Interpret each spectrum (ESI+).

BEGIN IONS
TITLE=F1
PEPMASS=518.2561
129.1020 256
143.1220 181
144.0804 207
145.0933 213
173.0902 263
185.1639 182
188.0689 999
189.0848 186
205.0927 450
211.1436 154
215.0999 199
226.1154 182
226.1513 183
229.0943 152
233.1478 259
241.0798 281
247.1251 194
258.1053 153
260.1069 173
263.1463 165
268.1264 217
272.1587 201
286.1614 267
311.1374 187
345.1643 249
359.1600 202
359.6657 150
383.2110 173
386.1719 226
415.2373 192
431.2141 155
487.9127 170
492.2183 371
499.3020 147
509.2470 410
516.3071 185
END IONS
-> By mass alone: 173.0902 C7H13N2O3+, 144.0804 C10H10N+, 129.1020 C6H13N2O+. No formula scored well. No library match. Retention 3.6 min.

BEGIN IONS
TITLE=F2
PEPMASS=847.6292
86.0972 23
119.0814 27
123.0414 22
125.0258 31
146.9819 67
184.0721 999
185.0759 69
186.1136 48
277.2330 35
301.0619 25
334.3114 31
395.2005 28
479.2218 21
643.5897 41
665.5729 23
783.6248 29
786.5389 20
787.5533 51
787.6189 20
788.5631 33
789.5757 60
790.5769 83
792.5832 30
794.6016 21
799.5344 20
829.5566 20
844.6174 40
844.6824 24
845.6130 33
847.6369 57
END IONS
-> Tentatively the lipid SM 44:7;O3 (C49H87N2O7P, [M+H]+). Confidence 0.58. Retention 13.1 min.
Peaks:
m/z 787.5533 C47H80O7P+ loss of C2H8N2
m/z 789.5757 C47H82O7P+ loss of C2H6N2

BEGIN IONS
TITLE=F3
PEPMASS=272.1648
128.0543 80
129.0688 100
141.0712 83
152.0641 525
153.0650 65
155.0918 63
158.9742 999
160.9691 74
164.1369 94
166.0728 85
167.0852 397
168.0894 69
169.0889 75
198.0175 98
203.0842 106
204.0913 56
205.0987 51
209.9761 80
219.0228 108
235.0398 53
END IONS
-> Ion formula C17H22NO2+; adduct and structure open. A better scan would help confirm this. Some main peaks are unassigned, so the spectrum may be mixed. Retention 4.7 min.

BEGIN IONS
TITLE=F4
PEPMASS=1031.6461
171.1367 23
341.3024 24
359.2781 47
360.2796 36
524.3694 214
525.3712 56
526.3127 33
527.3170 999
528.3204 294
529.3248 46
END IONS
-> Tentative composition C52H96NaO18+. Some main peaks are unassigned, so the spectrum may be mixed. Retention 7.4 min.

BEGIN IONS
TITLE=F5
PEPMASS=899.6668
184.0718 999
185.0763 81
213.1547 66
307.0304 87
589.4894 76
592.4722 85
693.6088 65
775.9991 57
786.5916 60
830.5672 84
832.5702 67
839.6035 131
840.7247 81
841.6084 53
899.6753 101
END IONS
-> Tentative composition C54H93NO7P+. The selected precursor is its M+1 isotope peak. Confidence 0.67. Retention 9.9 min.

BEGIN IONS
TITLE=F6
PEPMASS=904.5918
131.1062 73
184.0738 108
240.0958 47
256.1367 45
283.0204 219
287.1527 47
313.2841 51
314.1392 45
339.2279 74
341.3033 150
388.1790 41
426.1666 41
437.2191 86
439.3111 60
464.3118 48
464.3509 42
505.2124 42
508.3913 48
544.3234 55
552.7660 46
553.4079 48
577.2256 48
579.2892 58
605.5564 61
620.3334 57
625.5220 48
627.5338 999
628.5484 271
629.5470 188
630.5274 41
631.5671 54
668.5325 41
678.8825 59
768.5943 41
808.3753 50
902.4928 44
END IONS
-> Tentative composition C47H87NO13P+. A better scan would help confirm this. Confidence 0.73. Retention 7.0 min.
Peaks:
m/z 131.1062 C7H15O2+
m/z 256.1367 C9H22NO7+
m/z 341.3033 C21H41O3+
m/z 437.2191 C27H34O3P+
m/z 464.3509 C31H46NO2+
m/z 544.3234 C24H51NO10P+
m/z 553.4079 C32H57O7+
m/z 579.2892 C27H48O11P+
m/z 605.5564 C36H78O4P+
m/z 620.3334 C26H55NO13P+
m/z 628.5484 C37H74NO6+
m/z 629.5470 C41H73O4+
m/z 630.5274 C36H72NO7+
m/z 668.5325 C39H75NO5P+
m/z 768.5943 C44H82NO9+

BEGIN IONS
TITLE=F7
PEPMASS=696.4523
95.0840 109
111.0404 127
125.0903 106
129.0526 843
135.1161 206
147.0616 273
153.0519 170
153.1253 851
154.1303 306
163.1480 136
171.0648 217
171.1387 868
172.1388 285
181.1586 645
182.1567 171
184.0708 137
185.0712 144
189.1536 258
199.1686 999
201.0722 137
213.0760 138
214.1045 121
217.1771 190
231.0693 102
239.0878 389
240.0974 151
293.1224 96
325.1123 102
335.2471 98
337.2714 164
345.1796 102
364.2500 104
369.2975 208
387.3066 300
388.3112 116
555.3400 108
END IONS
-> C34H66NO13+; most likely C34H62O13 as [M+NH4]+. No structure assigned. Retention 7.6 min.

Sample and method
Source: Homo sapiens
Mass spectrometer: maXis
Study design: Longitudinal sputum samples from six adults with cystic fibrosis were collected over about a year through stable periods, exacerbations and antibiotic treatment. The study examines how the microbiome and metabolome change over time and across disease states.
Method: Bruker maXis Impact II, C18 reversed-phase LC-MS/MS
Extract: ethyl acetate and methanol
Material: sputum
Clinical group: cystic fibrosis
Project: Longitudinal CF Sputum Samples
